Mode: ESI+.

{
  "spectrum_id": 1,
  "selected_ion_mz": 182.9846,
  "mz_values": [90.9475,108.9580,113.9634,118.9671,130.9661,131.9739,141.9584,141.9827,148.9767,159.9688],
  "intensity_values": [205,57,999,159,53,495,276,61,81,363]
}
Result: Likely iron adduct ion: FeC5H7N2O2+. Estimated probability 0.91. Elutes at 586 s.

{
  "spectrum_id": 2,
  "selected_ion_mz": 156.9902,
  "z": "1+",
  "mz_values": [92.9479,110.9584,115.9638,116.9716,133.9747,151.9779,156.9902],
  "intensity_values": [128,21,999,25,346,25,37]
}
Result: Reads as inorganic or metal-containing ion. Estimated probability 0.80. Elutes at 586 s.

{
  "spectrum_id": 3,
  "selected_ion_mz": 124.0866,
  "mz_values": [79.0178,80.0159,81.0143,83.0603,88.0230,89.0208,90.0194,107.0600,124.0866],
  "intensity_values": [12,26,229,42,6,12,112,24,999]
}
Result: Losses from the precursor: NH3 to 107.0600. Tentative composition C6H10N3+. Elutes at 587 s.

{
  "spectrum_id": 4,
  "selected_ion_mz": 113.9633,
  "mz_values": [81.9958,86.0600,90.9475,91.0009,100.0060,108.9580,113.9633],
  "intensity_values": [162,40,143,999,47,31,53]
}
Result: Reads as inorganic or metal-containing ion. This scan alone may not settle the call. Estimated probability 0.78. Elutes at 587 s.

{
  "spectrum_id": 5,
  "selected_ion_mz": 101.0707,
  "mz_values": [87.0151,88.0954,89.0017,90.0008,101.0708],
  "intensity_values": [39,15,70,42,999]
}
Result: Tentative composition C4H9N2O+. Elutes at 588 s.

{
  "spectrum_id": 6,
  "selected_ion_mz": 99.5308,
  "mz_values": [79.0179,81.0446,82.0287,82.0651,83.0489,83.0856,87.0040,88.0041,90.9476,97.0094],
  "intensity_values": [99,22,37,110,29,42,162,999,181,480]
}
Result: Not annotated. Elutes at 589 s.

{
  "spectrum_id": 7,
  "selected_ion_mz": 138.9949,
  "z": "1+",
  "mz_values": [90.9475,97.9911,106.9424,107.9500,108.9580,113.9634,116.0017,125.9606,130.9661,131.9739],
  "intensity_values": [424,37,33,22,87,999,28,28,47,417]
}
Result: Reads as inorganic or metal-containing ion. Estimated probability 0.80. Elutes at 590 s.

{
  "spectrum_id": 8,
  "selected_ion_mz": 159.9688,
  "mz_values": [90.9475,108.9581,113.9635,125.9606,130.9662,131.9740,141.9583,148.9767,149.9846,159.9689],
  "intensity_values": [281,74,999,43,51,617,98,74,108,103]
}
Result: Reads as inorganic or metal-containing ion. Estimated probability 0.80. Elutes at 590 s.

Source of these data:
Sample origin: Homo sapiens
Instrument: Q Exactive
Material: tooth powder
Clinical group: no disease reported
Method: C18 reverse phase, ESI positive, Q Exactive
Extract: methanol-water (1:1)
Data set: phase2 1000 teeth
Keywords: Teeth, Stains
Repository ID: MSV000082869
